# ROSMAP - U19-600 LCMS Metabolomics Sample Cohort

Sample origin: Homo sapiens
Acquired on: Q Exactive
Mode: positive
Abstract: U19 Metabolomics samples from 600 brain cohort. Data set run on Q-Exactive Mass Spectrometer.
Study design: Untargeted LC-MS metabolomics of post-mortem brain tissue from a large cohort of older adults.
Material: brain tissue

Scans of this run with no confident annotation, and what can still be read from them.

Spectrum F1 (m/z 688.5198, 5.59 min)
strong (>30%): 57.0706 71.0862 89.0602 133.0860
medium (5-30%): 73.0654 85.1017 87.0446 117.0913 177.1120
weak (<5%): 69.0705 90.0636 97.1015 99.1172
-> Assigned ions: 177.1120 C8H17O4+, 133.0860 C6H13O3+, 89.0602 C4H9O2+, 85.1017 C6H13+, 71.0862 C5H11+, 57.0706 C4H9+. Tentatively CCCCCCCCCCCCOCCOCCOCCOCCOCCOCCOCCOCCOCCOCCOCCO or a related isomer (C34H70O12, [M+NH4]+). Likely class: Organooxygen compounds. Confidence 0.57.
Possible structures for C34H70O12 [M+NH4]+ (probability): CCCCCCCCCCCCOCCOCCOCCOCCOCCOCCOCCOCCOCCOCCOCCO: 57%; not listed: 43%

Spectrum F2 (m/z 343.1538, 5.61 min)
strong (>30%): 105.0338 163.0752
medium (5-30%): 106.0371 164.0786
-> Fragments: 163.0752 C10H11O2+, 105.0338 C7H5O+. Tentatively Di(propylene glycol) dibenzoate, CC(COCC(C)OC(=O)c1ccccc1)OC(=O)c1ccccc1 (C20H22O5, [M+H]+). Likely class: Benzene and substituted derivatives. Confidence 0.61.
Possible structures for C20H22O5 [M+H]+ (probability): Di(propylene glycol) dibenzoate, CC(COCC(C)OC(=O)c1ccccc1)OC(=O)c1ccccc1: 61%; 2-(2-benzoyloxypropoxy)propyl benzoate, CC(COC(=O)c1ccccc1)OCC(C)OC(=O)c1ccccc1: 11%; 3-(3-benzoyloxypropoxy)propyl benzoate, O=C(OCCCOCCCOC(=O)c1ccccc1)c1ccccc1: 10%; 2-(1-benzoyloxypropan-2-yloxy)propyl benzoate, CC(COC(=O)c1ccccc1)OC(C)COC(=O)c1ccccc1: 9%; not listed: 9%

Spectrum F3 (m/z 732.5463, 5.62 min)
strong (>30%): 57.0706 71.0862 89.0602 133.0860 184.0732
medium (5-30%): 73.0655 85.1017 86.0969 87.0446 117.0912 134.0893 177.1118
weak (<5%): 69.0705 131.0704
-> Fragments with one fitting formula: 133.0860 C6H13O3+, 89.0602 C4H9O2+, 85.1017 C6H13+. Commonly read as 133.0860 (polyethylene glycol unit), 89.0602 (polyethylene glycol unit), though other structures fit. Formula: undetermined. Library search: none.

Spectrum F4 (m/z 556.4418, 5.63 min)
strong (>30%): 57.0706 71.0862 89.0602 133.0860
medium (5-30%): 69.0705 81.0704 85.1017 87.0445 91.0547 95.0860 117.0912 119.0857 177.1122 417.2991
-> Fragment formulas: 133.0860 C6H13O3+, 89.0602 C4H9O2+, 71.0862 C5H11+, 57.0706 C4H9+. [M+NH4]+ of C28H58O9; probably Octaethylene glycol monododecyl ether, CCCCCCCCCCCCOCCOCCOCCOCCOCCOCCOCCOCCO or a near isomer. Likely class: Organooxygen compounds. Confidence 0.72.
Possible structures for C28H58O9 [M+NH4]+ (probability): Octaethylene glycol monododecyl ether, CCCCCCCCCCCCOCCOCCOCCOCCOCCOCCOCCOCCO: 72%; not listed: 28%

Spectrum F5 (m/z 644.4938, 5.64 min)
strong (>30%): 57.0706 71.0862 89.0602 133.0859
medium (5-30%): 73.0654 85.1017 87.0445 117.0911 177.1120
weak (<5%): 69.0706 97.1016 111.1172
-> Main product ions: 133.0859 C6H13O3+, 89.0602 C4H9O2+, 71.0862 C5H11+, 57.0706 C4H9+. Tentatively CCCCCCCCCCCCOCCOCCOCCOCCOCCOCCOCCOCCOCCOCCO or a related isomer (C32H66O11, [M+NH4]+). Confidence 0.54.
Possible structures for C32H66O11 [M+NH4]+ (probability): CCCCCCCCCCCCOCCOCCOCCOCCOCCOCCOCCOCCOCCOCCO: 54%; not listed: 46%

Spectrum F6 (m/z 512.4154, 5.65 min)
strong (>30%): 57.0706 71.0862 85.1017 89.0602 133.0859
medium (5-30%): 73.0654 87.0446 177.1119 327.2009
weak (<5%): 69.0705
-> Peaks explained: 133.0859 C6H13O3+, 89.0602 C4H9O2+, 57.0706 C4H9+. Tentatively Dodecylheptaglycol, CCCCCCCCCCCCOCCOCCOCCOCCOCCOCCOCCO or a related isomer (C26H54O8, [M+NH4]+). Likely class: Organooxygen compounds. Confidence 0.54.
Possible structures for C26H54O8 [M+NH4]+ (probability): Dodecylheptaglycol, CCCCCCCCCCCCOCCOCCOCCOCCOCCOCCOCCO: 54%; not listed: 46%

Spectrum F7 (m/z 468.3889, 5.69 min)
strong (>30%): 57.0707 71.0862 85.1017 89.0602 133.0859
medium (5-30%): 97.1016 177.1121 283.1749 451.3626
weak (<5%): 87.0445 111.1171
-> Fragments: 451.3626 C24H51O7+, 283.1749 C12H27O7+, 97.1016 C7H13+, 85.1017 C6H13+, 71.0862 C5H11+, 57.0707 C4H9+. Tentatively Hexaethylene glycol monododecyl ether, CCCCCCCCCCCCOCCOCCOCCOCCOCCOCCO or a related isomer (C24H50O7, [M+NH4]+). Likely class: Organooxygen compounds. Confidence 0.57.
Possible structures for C24H50O7 [M+NH4]+ (probability): Hexaethylene glycol monododecyl ether, CCCCCCCCCCCCOCCOCCOCCOCCOCCOCCO: 57%; not listed: 43%

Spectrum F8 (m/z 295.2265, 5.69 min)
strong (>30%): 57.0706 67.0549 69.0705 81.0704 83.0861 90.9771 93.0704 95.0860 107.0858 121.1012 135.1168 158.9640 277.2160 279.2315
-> Neutral losses: H2O to 277.2160. Peaks explained: 277.2160 C18H29O2+, 81.0704 C6H9+, 69.0705 C5H9+. Likely formula C18H30O3 ([M+H]+, ion C18H31O3+). Confidence 0.82.

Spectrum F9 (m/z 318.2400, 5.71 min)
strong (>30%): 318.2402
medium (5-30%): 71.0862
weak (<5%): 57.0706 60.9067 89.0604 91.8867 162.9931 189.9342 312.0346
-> Composition C18H33NNaO2+; not identified further. Another ion of the same compound would help confirm this.

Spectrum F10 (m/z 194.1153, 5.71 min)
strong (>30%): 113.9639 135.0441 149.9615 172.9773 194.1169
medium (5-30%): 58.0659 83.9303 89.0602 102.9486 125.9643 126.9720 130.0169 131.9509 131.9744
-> Likely inorganic or metal-containing ion. A better scan would help confirm this. Confidence 0.73.

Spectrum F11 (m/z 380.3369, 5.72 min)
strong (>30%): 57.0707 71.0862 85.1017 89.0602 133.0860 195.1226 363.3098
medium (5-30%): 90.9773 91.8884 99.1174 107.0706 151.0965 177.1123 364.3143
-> Neutral losses: NH3 to 363.3098. Assigned ions: 195.1226 C8H19O5+, 85.1017 C6H13+, 71.0862 C5H11+, 57.0707 C4H9+. [M+NH4]+ of C20H42O5; probably 3,6,9,12-Tetraoxatetracosan-1-ol, CCCCCCCCCCCCOCCOCCOCCOCCO or a near isomer. Confidence 0.78.
Possible structures for C20H42O5 [M+NH4]+ (probability): 3,6,9,12-Tetraoxatetracosan-1-ol, CCCCCCCCCCCCOCCOCCOCCOCCO: 78%; 2-[2-[2-[2-(5-methylundecoxy)ethoxy]ethoxy]ethoxy]ethanol, CCCCCCC(C)CCCCOCCOCCOCCOCCO: 5%; not listed: 17%

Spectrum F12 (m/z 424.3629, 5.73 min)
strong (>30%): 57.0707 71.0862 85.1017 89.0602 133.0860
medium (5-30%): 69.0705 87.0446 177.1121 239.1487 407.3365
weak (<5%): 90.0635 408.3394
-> Neutral losses: NH3 to 407.3365. Peaks explained: 85.1017 C6H13+, 71.0862 C5H11+, 57.0707 C4H9+. Tentatively Laureth-5, CCCCCCCCCCCCOCCOCCOCCOCCOCCO or a related isomer (C22H46O6, [M+NH4]+). Likely class: Organooxygen compounds. Confidence 0.69.
Possible structures for C22H46O6 [M+NH4]+ (probability): Laureth-5, CCCCCCCCCCCCOCCOCCOCCOCCOCCO: 69%; CCCCCC(C)CCCCCOCCOCCOCCOCCOCCO: 7%; CCCCCCCCC(C)CCOCCOCCOCCOCCOCCO: 6%; CCCCCCC(C)CCCCOCCOCCOCCOCCOCCO: 3%; not listed: 15%

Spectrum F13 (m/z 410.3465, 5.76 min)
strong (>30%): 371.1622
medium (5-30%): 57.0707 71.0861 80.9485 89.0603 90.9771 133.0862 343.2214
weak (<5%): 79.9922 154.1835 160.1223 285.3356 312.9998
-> Fragment formulas: 71.0861 C5H11+, 57.0707 C4H9+. Likely formula C21H44O6 ([M+NH4]+, ion C21H48NO6+). Some main peaks are unassigned, so the spectrum may be mixed.

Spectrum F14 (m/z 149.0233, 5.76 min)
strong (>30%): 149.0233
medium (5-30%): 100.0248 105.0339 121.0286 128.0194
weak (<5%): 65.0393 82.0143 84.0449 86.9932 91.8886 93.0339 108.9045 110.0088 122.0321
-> Neutral losses: CO to 121.0286, CO2 to 105.0339. Composition C8H5O3+; not identified further. May be an in-source fragment.

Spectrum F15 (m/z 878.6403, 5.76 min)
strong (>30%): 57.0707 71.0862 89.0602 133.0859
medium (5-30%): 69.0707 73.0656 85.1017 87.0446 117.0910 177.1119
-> Peaks explained: 133.0859 C6H13O3+, 89.0602 C4H9O2+, 71.0862 C5H11+, 57.0707 C4H9+. Tentatively CCCCCCCCCCCCCOCCOCCOCCOCCOCCOCCOCCOCCOCCOCCOCCOCCOCCOCCOCCO or a related isomer (C43H88O16, [M+NH4]+). Likely class: Organooxygen compounds. Confidence 0.51.
Possible structures for C43H88O16 [M+NH4]+ (probability): CCCCCCCCCCCCCOCCOCCOCCOCCOCCOCCOCCOCCOCCOCCOCCOCCOCCOCCOCCO: 28%; CC(C)CCCCCCCCCCOCCOCCOCCOCCOCCOCCOCCOCCOCCOCCOCCOCCOCCOCCOCCO: 7%; not listed: 65%

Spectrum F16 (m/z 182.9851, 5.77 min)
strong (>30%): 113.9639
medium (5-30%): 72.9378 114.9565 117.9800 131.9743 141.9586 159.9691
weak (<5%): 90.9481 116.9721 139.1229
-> Likely inorganic or metal-containing ion. Confidence 0.80.

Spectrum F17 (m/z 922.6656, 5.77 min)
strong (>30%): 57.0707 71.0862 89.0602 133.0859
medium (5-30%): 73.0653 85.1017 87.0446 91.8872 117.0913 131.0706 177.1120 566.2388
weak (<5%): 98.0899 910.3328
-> Main product ions: 133.0859 C6H13O3+, 89.0602 C4H9O2+, 71.0862 C5H11+, 57.0707 C4H9+. Tentatively CCCCCCCCCCCCCOCCOCCOCCOCCOCCOCCOCCOCCOCCOCCOCCOCCOCCOCCOCCOCCO or a related isomer (C45H92O17, [M+NH4]+). Confidence 0.51.
Possible structures for C45H92O17 [M+NH4]+ (probability): CCCCCCCCCCCCCOCCOCCOCCOCCOCCOCCOCCOCCOCCOCCOCCOCCOCCOCCOCCOCCO: 33%; CC(C)CCCCCCCCCCOCCOCCOCCOCCOCCOCCOCCOCCOCCOCCOCCOCCOCCOCCOCCOCCO: 9%; not listed: 58%

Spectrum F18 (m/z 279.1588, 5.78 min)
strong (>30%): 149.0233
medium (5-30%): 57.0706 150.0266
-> Fragment formulas: 149.0233 C8H5O3+, 57.0706 C4H9+. Tentatively Dibutyl phthalate, CCCCOC(=O)c1ccccc1C(=O)OCCCC or a related isomer (C16H22O4, [M+H]+). Confidence 0.55.
Possible structures for C16H22O4 [M+H]+ (probability): Dibutyl phthalate, CCCCOC(=O)c1ccccc1C(=O)OCCCC: 55%; Diisobutyl phthalate, CC(C)COC(=O)c1ccccc1C(=O)OCC(C)C: 11%; not listed: 34%

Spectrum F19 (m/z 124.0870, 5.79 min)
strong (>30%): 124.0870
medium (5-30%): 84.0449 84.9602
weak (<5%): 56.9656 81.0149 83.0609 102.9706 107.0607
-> Neutral losses: NH3 to 107.0607. Composition C6H10N3+; not identified further. A better scan would help confirm this.

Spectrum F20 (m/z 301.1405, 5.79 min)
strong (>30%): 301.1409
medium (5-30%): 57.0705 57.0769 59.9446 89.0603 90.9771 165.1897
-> Ion formula probably C16H22NaO4+. A better scan would help confirm this.

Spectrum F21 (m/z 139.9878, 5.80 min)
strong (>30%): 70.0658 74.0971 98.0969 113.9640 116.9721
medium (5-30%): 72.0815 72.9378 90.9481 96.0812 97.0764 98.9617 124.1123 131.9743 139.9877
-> Likely inorganic or metal-containing ion. A better scan would help confirm this. Confidence 0.78.

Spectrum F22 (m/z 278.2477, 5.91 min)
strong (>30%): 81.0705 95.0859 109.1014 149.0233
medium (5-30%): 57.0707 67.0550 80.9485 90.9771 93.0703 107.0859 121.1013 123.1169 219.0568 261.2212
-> Neutral losses: NH3 to 261.2212. Peaks explained: 261.2212 C18H29O+, 109.1014 C8H13+, 95.0859 C7H11+, 81.0705 C6H9+, 67.0550 C5H7+, 57.0707 C4H9+. Ion formula probably C18H32NO+. Confidence 0.88.

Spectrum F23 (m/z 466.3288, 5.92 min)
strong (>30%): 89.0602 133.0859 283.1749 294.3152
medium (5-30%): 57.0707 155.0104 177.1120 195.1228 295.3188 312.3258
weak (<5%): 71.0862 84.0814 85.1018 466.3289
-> Main product ions: 312.3258 C20H42NO+, 294.3152 C20H40N+, 155.0104 C3H8O5P+, 57.0707 C4H9+. A weak lead: LPE O-18:1, C23H48NO6P, [M+H]+. Confidence 0.63.

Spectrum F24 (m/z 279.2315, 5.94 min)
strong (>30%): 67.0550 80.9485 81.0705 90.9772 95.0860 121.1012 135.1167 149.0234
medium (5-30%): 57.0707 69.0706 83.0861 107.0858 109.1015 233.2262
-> Neutral losses: CH2O2 to 233.2262. Assigned ions: 135.1167 C10H15+, 95.0860 C7H11+, 81.0705 C6H9+, 67.0550 C5H7+. Composition C18H31O2+; not identified further. Likely class: Fatty Acyls. Confidence 1.00.

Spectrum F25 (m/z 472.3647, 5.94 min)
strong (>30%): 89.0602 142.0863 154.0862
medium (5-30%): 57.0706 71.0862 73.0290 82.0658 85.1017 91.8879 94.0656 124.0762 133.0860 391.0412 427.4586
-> Fragments with one fitting formula: 154.0862 C8H12NO2+, 142.0863 C7H12NO2+, 89.0602 C4H9O2+. Commonly read as 89.0602 (polyethylene glycol unit), though other structures fit. Formula: undetermined. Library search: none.

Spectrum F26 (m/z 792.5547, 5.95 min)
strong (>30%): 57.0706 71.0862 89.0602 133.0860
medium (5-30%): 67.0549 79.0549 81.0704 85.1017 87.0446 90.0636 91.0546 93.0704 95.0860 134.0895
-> Ion formula probably C45H79NO8P+. A better scan would help confirm this. Confidence 0.89.

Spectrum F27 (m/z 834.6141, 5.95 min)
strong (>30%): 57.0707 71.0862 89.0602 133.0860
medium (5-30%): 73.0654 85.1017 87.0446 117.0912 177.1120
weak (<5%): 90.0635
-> Likely formula C41H84O15 ([M+NH4]+, ion C41H88NO15+). Confidence 0.83.
Possible structures for C41H84O15 [M+NH4]+ (probability): CCCCCCCCCCCCCOCCOCCOCCOCCOCCOCCOCCOCCOCCOCCOCCOCCOCCOCCO: 28%; CC(C)CCCCCCCCCCOCCOCCOCCOCCOCCOCCOCCOCCOCCOCCOCCOCCOCCOCCO: 6%; not listed: 66%

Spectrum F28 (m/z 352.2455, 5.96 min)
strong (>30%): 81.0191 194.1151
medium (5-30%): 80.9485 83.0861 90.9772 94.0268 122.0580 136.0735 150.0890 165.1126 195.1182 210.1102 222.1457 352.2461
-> Peaks explained: 210.1102 C9H17NNaO3+, 194.1151 C9H17NNaO2+, 150.0890 C7H13NNaO+, 81.0191 CH5O4+. Likely formula C18H35NO4 ([M+Na]+, ion C18H35NNaO4+). Confidence 0.74.
Possible structures for C18H35NO4 [M+Na]+ (probability): CCCCCCCCC1OOC(CCCCCCCC(N)=O)O1 (in silico): 19%; not listed: 81%

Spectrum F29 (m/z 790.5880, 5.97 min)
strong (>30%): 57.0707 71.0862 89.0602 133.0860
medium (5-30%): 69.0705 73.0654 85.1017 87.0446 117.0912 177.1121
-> Assigned ions: 133.0860 C6H13O3+, 89.0602 C4H9O2+. Likely formula C39H80O14 ([M+NH4]+, ion C39H84NO14+). Confidence 0.90.
Possible structures for C39H80O14 [M+NH4]+ (probability): CCCCCCCCCCCCCOCCOCCOCCOCCOCCOCCOCCOCCOCCOCCOCCOCCOCCO: 26%; CC(C)CCCCCCCCCCOCCOCCOCCOCCOCCOCCOCCOCCOCCOCCOCCOCCOCCO: 5%; not listed: 69%
